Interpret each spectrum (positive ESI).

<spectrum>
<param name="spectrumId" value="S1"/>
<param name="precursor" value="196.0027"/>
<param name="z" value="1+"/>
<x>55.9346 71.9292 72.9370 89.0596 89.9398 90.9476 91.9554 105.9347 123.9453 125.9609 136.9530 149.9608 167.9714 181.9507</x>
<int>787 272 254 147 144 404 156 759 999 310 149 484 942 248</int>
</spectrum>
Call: Reads as inorganic or metal-containing ion. Estimated probability 0.80. RT = 171 s

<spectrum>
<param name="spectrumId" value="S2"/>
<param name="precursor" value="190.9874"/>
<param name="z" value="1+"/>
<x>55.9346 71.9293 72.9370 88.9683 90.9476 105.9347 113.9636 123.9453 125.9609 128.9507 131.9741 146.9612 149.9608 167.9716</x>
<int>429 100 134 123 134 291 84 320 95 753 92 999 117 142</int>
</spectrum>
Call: Reads as inorganic or metal-containing ion. Estimated probability 0.80. RT = 171 s

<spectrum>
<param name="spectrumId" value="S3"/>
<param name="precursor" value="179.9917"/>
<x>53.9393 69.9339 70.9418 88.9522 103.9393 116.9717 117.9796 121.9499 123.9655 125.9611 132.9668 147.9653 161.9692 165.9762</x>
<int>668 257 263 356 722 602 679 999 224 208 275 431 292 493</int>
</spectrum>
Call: Reads as inorganic or metal-containing ion. Estimated probability 0.65. RT = 177 s

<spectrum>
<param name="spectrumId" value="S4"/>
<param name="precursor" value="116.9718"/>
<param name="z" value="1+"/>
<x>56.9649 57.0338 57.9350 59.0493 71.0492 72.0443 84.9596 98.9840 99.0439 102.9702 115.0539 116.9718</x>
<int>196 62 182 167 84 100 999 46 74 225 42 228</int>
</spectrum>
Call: No formula scored well. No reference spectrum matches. RT = 189 s

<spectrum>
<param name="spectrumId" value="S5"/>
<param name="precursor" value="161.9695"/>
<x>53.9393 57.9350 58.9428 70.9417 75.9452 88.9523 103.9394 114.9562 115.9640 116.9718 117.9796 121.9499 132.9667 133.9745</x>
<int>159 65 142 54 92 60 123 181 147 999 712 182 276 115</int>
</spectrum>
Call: Reads as inorganic or metal-containing ion. Estimated probability 0.80. RT = 179 s

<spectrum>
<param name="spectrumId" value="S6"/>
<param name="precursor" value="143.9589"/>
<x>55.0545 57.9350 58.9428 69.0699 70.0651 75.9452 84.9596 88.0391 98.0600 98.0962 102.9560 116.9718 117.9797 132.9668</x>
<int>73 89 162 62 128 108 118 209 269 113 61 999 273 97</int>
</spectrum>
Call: Reads as inorganic or metal-containing ion. A better scan would help confirm this. Estimated probability 0.78. RT = 181 s

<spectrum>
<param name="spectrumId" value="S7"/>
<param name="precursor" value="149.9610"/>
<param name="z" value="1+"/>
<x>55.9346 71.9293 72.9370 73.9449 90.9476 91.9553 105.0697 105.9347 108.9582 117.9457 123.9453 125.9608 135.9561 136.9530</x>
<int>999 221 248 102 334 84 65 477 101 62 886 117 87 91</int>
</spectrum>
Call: Reads as inorganic or metal-containing ion. Estimated probability 0.80. RT = 182 s

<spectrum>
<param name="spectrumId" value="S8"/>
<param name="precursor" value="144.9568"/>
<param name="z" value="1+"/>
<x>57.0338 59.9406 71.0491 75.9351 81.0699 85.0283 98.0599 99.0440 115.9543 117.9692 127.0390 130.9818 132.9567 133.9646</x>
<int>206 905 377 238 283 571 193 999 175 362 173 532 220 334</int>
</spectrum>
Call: No formula scored well. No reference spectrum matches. RT = 180 s

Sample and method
Acquired on: Q Exactive
Run type: blank
Study: BAAT knockout mouse metabolome
